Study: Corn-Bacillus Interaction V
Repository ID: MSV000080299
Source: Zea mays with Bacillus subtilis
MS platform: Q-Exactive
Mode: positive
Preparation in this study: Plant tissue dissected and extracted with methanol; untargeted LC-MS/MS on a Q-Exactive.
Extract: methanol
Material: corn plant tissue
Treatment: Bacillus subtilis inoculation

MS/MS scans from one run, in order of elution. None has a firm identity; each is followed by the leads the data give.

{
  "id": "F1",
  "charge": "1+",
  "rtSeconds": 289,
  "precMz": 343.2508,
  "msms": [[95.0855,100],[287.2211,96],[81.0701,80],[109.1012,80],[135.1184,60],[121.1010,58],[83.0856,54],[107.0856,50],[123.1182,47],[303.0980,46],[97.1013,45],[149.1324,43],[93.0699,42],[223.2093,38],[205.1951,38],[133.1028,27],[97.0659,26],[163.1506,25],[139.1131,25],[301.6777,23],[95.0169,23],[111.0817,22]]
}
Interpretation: By mass alone: 149.1324 C11H17+, 121.1010 C9H13+, 109.1012 C8H13+, 107.0856 C8H11+, 97.1013 C7H13+, 95.0855 C7H11+, 93.0699 C7H9+, 83.0856 C6H11+, 81.0701 C6H9+. No formula scored well. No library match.

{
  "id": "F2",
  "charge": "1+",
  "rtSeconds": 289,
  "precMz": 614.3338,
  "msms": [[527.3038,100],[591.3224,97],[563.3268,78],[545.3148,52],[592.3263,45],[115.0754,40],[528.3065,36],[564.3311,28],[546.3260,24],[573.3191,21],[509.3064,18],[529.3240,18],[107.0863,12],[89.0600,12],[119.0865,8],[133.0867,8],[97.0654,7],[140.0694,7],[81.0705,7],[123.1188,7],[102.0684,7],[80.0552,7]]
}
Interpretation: Tentative composition C27H53NO12P+. This scan alone may not settle the call.

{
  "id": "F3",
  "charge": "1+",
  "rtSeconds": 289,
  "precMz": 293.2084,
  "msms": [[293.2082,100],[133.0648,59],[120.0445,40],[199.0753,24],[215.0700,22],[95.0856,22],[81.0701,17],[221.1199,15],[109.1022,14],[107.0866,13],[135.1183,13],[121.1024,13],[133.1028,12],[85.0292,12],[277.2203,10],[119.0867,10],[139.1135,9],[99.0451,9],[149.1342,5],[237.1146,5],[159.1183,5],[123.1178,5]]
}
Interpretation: By mass alone: 95.0856 C7H11+, 85.0292 C4H5O2+, 81.0701 C6H9+. No formula scored well. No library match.

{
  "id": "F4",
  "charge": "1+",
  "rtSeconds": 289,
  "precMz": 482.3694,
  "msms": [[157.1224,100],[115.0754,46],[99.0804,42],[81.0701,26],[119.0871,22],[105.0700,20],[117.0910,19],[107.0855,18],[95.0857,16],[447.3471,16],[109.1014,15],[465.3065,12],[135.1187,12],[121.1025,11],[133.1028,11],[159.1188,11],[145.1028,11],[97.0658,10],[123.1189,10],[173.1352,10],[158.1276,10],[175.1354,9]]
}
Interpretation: C24H52NO8+; most likely C24H48O8 as [M+NH4]+. No structure assigned. (p = 0.90).
Peak formulas, by exact mass: 157.1224 = C9H17O2+ | 117.0910 = C6H13O2+ | 115.0754 = C6H11O2+ | 109.1014 = C8H13+ | 107.0855 = C8H11+ | 105.0700 = C8H9+ | 99.0804 = C6H11O+ | 95.0857 = C7H11+ | 81.0701 = C6H9+

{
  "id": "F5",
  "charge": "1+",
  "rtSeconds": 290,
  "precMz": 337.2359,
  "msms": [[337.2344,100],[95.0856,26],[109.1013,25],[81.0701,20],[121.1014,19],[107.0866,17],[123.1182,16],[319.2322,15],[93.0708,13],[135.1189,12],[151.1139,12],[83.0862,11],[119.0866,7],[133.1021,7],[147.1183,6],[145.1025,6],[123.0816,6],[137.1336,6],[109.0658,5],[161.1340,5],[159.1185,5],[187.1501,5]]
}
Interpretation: Ion formula C18H34NaO4+; adduct and structure open. This scan alone may not settle the call.

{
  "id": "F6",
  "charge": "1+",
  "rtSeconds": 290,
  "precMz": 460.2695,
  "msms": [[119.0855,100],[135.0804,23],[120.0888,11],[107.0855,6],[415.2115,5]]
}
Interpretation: Tentative composition C26H38NO6+. This scan alone may not settle the call. (p = 0.80).
Peak formulas, by exact mass: 415.2115 = C24H31O6+ loss of C2H7N | 135.0804 = C9H11O+ | 119.0855 = C9H11+ | 107.0855 = C8H11+

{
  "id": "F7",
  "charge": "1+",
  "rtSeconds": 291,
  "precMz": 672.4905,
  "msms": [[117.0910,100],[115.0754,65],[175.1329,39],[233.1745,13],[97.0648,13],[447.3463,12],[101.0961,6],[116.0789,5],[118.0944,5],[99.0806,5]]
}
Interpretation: C33H70NO12+; most likely C33H66O12 as [M+NH4]+. No structure assigned. (p = 0.84).
Possible structures for C33H66O12 [M+NH4]+ (probability): CC(O)COC(C)COC(C)COC(C)COC(C)COC(C)COC(C)COC(C)COC(C)COC(C)COCC1CO1 (in silico) (0.13) | none of these (0.87)
Peak formulas, by exact mass: 233.1745 = C12H25O4+ | 175.1329 = C9H19O3+ | 117.0910 = C6H13O2+ | 115.0754 = C6H11O2+ | 101.0961 = C6H13O+ | 99.0806 = C6H11O+ | 97.0648 = C6H9O+

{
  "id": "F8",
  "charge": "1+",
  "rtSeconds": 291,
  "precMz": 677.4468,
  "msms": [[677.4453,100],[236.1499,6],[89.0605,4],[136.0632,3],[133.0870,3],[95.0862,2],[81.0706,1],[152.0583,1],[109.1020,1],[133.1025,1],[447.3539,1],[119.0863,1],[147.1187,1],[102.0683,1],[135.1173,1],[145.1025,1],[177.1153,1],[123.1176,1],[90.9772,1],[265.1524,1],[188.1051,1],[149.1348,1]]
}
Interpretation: Ion formula C33H66NaO12+; adduct and structure open. This ion alone may not settle the call.

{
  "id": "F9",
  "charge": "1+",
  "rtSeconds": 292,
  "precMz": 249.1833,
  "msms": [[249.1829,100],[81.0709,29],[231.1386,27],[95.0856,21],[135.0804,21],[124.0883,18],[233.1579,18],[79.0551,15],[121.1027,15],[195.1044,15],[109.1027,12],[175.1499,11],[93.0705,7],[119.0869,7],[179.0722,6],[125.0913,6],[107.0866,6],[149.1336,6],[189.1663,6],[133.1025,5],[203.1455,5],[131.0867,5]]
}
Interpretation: Ion formula C14H26NaO2+; adduct and structure open. This ion alone may not settle the call.

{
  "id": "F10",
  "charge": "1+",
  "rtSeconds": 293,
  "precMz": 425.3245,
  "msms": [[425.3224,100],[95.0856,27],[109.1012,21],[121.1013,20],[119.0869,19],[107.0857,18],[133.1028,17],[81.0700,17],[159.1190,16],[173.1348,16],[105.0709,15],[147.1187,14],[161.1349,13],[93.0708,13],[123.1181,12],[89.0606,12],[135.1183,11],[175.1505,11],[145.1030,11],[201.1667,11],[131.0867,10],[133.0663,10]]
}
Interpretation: Tentative composition C23H46NaO5+. This scan alone may not settle the call.

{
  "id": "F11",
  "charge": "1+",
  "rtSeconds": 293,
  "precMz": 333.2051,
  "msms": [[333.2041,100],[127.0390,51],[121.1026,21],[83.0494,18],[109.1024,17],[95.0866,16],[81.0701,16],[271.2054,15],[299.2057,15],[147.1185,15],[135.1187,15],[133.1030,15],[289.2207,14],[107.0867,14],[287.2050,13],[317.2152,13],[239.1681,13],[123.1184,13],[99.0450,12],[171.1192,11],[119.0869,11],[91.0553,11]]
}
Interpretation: Tentative composition C20H29O4+.

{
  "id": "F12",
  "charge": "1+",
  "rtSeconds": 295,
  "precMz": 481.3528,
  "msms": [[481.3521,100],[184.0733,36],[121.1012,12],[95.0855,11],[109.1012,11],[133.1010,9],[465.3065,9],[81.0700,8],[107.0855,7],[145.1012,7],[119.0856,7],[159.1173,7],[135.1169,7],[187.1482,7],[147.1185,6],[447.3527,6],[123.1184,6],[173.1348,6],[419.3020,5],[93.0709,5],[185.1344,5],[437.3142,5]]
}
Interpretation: By mass alone: 159.1173 C12H15+, 145.1012 C11H13+, 135.1169 C10H15+, 133.1010 C10H13+, 121.1012 C9H13+, 119.0856 C9H11+, 109.1012 C8H13+, 107.0855 C8H11+, 95.0855 C7H11+, 81.0700 C6H9+. No formula scored well. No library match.

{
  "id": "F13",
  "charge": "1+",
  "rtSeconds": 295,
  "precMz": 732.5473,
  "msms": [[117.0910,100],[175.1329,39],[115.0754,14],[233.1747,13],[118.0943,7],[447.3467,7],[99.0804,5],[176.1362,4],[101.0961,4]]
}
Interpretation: [M+NH4]+ of C36H74O13; best candidate, uncertain: PPG (12), CC(O)COC(C)COC(C)COC(C)COC(C)COC(C)COC(C)COC(C)COC(C)COC(C)COC(C)COC(C)CO. (p = 0.68).
Possible structures for C36H74O13 [M+NH4]+ (probability): PPG (12), CC(O)COC(C)COC(C)COC(C)COC(C)COC(C)COC(C)COC(C)COC(C)COC(C)COC(C)COC(C)CO (0.68) | OCCCOCCCOCCCOCCCOCCCOCCCOCCCOCCCOCCCOCCCOCCCOCCCO (0.05) | none of these (0.27)
Peak formulas, by exact mass: 233.1747 = C12H25O4+ | 175.1329 = C9H19O3+ | 117.0910 = C6H13O2+ | 115.0754 = C6H11O2+ | 101.0961 = C6H13O+ | 99.0804 = C6H11O+

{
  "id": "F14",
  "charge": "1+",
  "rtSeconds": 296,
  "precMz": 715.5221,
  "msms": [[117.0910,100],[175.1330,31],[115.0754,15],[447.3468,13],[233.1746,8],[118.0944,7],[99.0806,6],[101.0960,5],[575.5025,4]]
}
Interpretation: [M+H]+ of C36H74O13; best candidate, uncertain: PPG (12), CC(O)COC(C)COC(C)COC(C)COC(C)COC(C)COC(C)COC(C)COC(C)COC(C)COC(C)COC(C)CO. Class: Organooxygen compounds. (p = 0.68).
Possible structures for C36H74O13 [M+H]+ (probability): PPG (12), CC(O)COC(C)COC(C)COC(C)COC(C)COC(C)COC(C)COC(C)COC(C)COC(C)COC(C)COC(C)CO (0.68) | none of these (0.32)
Peak formulas, by exact mass: 233.1746 = C12H25O4+ | 175.1330 = C9H19O3+ | 117.0910 = C6H13O2+ | 115.0754 = C6H11O2+ | 101.0960 = C6H13O+ | 99.0806 = C6H11O+

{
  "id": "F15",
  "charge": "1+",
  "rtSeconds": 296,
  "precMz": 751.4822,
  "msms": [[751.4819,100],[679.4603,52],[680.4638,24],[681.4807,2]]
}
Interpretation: C36H72NaO14+; most likely C36H72O14 as [M+Na]+. No structure assigned. This ion alone may not settle the call. (p = 0.79).
Peak formulas, by exact mass: 751.4819 = C36H72NaO14+ precursor | 681.4807 = C35H69O12+ loss of CH3NaO2

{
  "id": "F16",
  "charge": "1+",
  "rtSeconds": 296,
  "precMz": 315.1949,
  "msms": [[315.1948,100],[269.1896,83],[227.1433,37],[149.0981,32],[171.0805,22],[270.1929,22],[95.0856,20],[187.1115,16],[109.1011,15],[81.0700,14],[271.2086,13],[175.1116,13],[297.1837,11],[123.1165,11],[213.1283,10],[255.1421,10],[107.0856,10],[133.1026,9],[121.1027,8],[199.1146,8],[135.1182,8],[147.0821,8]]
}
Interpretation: Tentatively CC(C)c1ccc2c(c1)C(=O)CC1C(C)(C(=O)O)CCCC21C or a related isomer (C20H26O3, [M+H]+). (p = 0.68).
Possible structures for C20H26O3 [M+H]+ (probability): CC(C)c1ccc2c(c1)C(=O)CC1C(C)(C(=O)O)CCCC21C (0.49) | CC(C)c1cc2c(cc1O)C1(C)CCCC3(C)C(=O)OC(C2)C31 (0.06) | CC(C)c1cc2c(cc1O)C13CCCC(C)(COC1=O)C3CC2 (0.04) | none of these (0.41)
Peak formulas, by exact mass: 315.1948 = C20H27O3+ precursor | 297.1837 = C20H25O2+ loss of H2O | 269.1896 = C19H25O+ loss of CH2O2 | 227.1433 = C16H19O+ loss of C4H8O2 | 213.1283 = C15H17O+ loss of C5H10O2 | 187.1115 = C13H15O+ loss of C7H12O2 | 175.1116 = C12H15O+ loss of C8H12O2 | 171.0805 = C12H11O+ loss of C8H16O2 | 123.1165 = C9H15+ loss of C11H12O3 | 109.1011 = C8H13+ | 107.0856 = C8H11+ | 95.0856 = C7H11+ | 81.0700 = C6H9+

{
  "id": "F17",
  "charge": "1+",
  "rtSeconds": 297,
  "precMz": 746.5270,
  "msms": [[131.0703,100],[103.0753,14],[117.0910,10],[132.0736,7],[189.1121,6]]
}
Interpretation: C36H76NO14+; most likely C36H72O14 as [M+NH4]+. No structure assigned. (p = 0.74).
Possible structures for C36H72O14 [M+NH4]+ (probability): CC(O)COC(C)COC(C)COC(C)COC(C)COC(C)COC(C)COC(C)COC(C)COC(C)COC(C)COC(C)C(=O)O (in silico) (0.10) | CC(O)COC(C)COC(C)COC(C)COC(C)COC(C)COC(C)COC(C)COC(C)COC(C)COC(C)COCCC(=O)O (0.05) | none of these (0.85)
Peak formulas, by exact mass: 189.1121 = C9H17O4+ | 131.0703 = C6H11O3+ | 117.0910 = C6H13O2+ | 103.0753 = C5H11O2+

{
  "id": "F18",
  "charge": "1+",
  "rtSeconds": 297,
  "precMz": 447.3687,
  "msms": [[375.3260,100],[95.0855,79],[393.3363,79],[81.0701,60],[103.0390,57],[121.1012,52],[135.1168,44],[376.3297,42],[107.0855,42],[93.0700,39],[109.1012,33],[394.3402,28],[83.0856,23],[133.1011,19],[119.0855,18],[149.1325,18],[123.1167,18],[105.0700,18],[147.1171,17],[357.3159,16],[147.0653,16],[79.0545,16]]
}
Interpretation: C25H51O6+; most likely C25H50O6 as [M+H]+. No structure assigned. (p = 0.87).
Peak formulas, by exact mass: 393.3363 = C25H45O3+ loss of 3 H2O | 375.3260 = C25H43O2+ loss of H8O4 | 357.3159 = C25H41O+ loss of H10O5 | 149.1325 = C11H17+ | 147.1171 = C11H15+ | 147.0653 = C6H11O4+ | 135.1168 = C10H15+ | 133.1011 = C10H13+ | 123.1167 = C9H15+ | 121.1012 = C9H13+ | 119.0855 = C9H11+ | 109.1012 = C8H13+ | 107.0855 = C8H11+ | 105.0700 = C8H9+ | 103.0390 = C4H7O3+ | 95.0855 = C7H11+ | 93.0700 = C7H9+ | 83.0856 = C6H11+ | 81.0701 = C6H9+ | 79.0545 = C6H7+

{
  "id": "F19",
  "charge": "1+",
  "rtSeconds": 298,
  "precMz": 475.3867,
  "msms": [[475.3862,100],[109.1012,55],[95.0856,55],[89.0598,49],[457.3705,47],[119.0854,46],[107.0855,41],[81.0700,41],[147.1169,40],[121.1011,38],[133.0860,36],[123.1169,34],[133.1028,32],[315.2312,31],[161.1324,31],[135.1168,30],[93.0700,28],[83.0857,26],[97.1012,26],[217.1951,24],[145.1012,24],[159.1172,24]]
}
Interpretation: By mass alone: 161.1324 C12H17+, 159.1172 C12H15+, 147.1169 C11H15+, 145.1012 C11H13+, 135.1168 C10H15+, 123.1169 C9H15+, 121.1011 C9H13+, 119.0854 C9H11+, 109.1012 C8H13+, 107.0855 C8H11+, 97.1012 C7H13+, 95.0856 C7H11+, 93.0700 C7H9+, 89.0598 C4H9O2+, 83.0857 C6H11+, 81.0700 C6H9+. Possible markers: 89.0598 (polyethylene glycol unit). No formula scored well. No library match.

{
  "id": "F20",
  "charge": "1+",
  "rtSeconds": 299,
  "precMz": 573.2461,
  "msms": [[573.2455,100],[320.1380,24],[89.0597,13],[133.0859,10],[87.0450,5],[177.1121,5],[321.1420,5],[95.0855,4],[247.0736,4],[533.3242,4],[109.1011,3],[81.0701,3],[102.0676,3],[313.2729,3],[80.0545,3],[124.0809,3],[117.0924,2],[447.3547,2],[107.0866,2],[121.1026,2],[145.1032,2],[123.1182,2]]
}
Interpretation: By mass alone: 109.1011 C8H13+, 95.0855 C7H11+, 89.0597 C4H9O2+, 81.0701 C6H9+. Possible markers: 89.0597 (polyethylene glycol unit). No formula scored well. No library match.

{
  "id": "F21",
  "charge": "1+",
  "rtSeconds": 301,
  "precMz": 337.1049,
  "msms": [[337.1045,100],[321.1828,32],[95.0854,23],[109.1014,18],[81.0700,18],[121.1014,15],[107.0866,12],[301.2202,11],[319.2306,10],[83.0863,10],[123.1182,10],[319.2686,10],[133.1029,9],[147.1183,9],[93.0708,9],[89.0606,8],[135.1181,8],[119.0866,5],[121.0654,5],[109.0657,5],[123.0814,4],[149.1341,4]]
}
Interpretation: C18H18NaO5+; most likely C18H18O5 as [M+Na]+. No structure assigned.

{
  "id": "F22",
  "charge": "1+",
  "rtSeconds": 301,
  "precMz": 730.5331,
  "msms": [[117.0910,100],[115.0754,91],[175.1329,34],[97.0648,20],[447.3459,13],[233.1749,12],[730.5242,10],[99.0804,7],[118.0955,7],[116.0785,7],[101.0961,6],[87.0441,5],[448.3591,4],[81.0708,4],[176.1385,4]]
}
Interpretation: C36H76NO13+; most likely C36H72O13 as [M+NH4]+. No structure assigned. This scan alone may not settle the call. (p = 0.72).
Peak formulas, by exact mass: 730.5242 = C36H76NO13+ precursor | 233.1749 = C12H25O4+ | 175.1329 = C9H19O3+ | 117.0910 = C6H13O2+ | 115.0754 = C6H11O2+ | 101.0961 = C6H13O+ | 99.0804 = C6H11O+ | 97.0648 = C6H9O+ | 87.0441 = C4H7O2+ | 81.0708 = C6H9+
